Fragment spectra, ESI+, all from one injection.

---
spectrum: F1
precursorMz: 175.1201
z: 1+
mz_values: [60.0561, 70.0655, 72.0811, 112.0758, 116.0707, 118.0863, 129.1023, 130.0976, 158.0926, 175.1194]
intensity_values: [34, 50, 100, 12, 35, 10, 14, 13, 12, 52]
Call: Neutral losses: NH3 to 158.0926, CH3NO to 130.0976. Eluted at 0.6 min.

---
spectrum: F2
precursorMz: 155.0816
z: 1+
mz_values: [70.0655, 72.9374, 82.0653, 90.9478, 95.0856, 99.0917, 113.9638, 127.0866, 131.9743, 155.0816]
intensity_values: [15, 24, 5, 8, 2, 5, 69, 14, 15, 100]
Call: The ion is C7H11N2O2+. Eluted at 1.0 min.

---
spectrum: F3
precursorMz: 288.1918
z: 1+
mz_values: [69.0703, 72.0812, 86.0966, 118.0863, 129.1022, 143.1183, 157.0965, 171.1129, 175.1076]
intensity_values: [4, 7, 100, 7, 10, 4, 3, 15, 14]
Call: Tentatively Ile-Gly-Val, CCC(C)C(N)C(=O)NCC(=O)NC(C(=O)O)C(C)C or a related isomer (C13H25N3O4, [M+H]+). Class: Polypeptides. Eluted at 1.9 min.
Chance of each structure for C13H25N3O4 [M+H]+: Ile-Gly-Val, CCC(C)C(N)C(=O)NCC(=O)NC(C(=O)O)C(C)C (57%); Leu-Gly-Val, CC(C)CC(N)C(=O)NCC(=O)NC(C(=O)O)C(C)C (6%); not listed (37%)
Annotated peaks: 175.1076 C7H15N2O3+; 171.1129 C8H15N2O2+; 129.1022 C6H13N2O+; 118.0863 C5H12NO2+; 86.0966 C5H12N+; 72.0812 C4H10N+; 69.0703 C5H9+

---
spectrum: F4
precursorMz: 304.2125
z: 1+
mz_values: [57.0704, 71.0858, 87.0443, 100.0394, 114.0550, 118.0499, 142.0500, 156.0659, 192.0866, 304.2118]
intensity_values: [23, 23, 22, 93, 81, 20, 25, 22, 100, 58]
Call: Ion C15H30NO5+, likely [M+H]+ of C15H29NO5; structure open. Eluted at 10.2 min.
Annotated peaks: 304.2118 C15H30NO5+ precursor; 192.0866 C7H14NO5+; 156.0659 C7H10NO3+; 142.0500 C6H8NO3+; 118.0499 C4H8NO3+; 114.0550 C5H8NO2+; 100.0394 C4H6NO2+; 87.0443 C4H7O2+; 71.0858 C5H11+; 57.0704 C4H9+

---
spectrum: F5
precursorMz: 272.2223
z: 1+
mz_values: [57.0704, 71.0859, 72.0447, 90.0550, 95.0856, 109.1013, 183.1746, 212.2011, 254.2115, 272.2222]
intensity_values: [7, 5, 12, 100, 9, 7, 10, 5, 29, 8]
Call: [M+H]+ of C15H29NO3; probably 3-(dodecanoylamino)propanoic acid, CCCCCCCCCCCC(=O)NCCC(=O)O or a near isomer. Class: Fatty Acyls. Eluted at 10.6 min.
Chance of each structure for C15H29NO3 [M+H]+: 3-(dodecanoylamino)propanoic acid, CCCCCCCCCCCC(=O)NCCC(=O)O (71%); N-Dodecanoyl-N-methylglycine, CCCCCCCCCCCC(=O)N(C)CC(=O)O (3%); not listed (26%)
Annotated peaks: 272.2222 C15H30NO3+ precursor; 254.2115 C15H28NO2+ (H2O lost); 212.2011 C13H26NO+ (C2H4O2 lost); 183.1746 C12H23O+ (C3H7NO2 lost); 109.1013 C8H13+; 95.0856 C7H11+; 90.0550 C3H8NO2+; 72.0447 C3H6NO+; 71.0859 C5H11+; 57.0704 C4H9+

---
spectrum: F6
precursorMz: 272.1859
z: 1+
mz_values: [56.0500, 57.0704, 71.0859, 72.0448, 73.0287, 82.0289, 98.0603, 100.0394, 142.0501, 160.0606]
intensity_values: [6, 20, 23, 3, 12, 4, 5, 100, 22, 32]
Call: Ion C14H26NO4+, likely [M+H]+ of C14H25NO4; structure open. Eluted at 10.8 min.
Annotated peaks: 160.0606 C6H10NO4+; 142.0501 C6H8NO3+; 100.0394 C4H6NO2+; 98.0603 C5H8NO+; 73.0287 C3H5O2+; 71.0859 C5H11+; 57.0704 C4H9+; 56.0500 C3H6N+

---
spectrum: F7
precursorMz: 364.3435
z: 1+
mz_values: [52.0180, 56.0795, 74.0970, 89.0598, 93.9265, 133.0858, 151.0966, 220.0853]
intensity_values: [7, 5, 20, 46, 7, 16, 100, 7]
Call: Ion C20H46NO4+, likely [M+NH4]+ of C20H42O4; structure open. Eluted at 11.5 min.
Chance of each structure for C20H42O4 [M+NH4]+: 2-[2-(2-tetradecoxyethoxy)ethoxy]ethanol, CCCCCCCCCCCCCCOCCOCCOCCO (51%); 2-[2-(2-tetradecan-2-yloxyethoxy)ethoxy]ethanol, CCCCCCCCCCCCC(C)OCCOCCOCCO (5%); not listed (44%)
Annotated peaks: 151.0966 C6H15O4+

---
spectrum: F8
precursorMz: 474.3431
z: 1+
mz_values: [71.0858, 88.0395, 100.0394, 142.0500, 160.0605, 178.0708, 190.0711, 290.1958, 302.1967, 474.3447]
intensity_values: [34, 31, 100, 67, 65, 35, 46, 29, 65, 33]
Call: Ion C25H48NO7+, likely [M+H]+ of C25H47NO7; structure open. Eluted at 11.9 min.
Annotated peaks: 474.3447 C25H48NO7+ precursor; 302.1967 C15H28NO5+; 290.1958 C14H28NO5+; 190.0711 C7H12NO5+; 178.0708 C6H12NO5+; 160.0605 C6H10NO4+; 142.0500 C6H8NO3+; 100.0394 C4H6NO2+; 88.0395 C3H6NO2+; 71.0858 C5H11+

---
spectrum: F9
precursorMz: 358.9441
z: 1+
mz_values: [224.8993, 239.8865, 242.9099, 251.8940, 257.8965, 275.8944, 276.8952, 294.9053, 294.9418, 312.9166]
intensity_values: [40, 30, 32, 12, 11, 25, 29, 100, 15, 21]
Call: Likely inorganic or metal-containing ion. Eluted at 14.1 min.

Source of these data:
Instrument: Q Exactive
Medium: PBS 1x enriched with chemical compounds
Extract: methanol-water 1:1
Method: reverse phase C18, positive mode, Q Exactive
Run type: medium control
Time: 72 h
Setting: anaerobic
Title: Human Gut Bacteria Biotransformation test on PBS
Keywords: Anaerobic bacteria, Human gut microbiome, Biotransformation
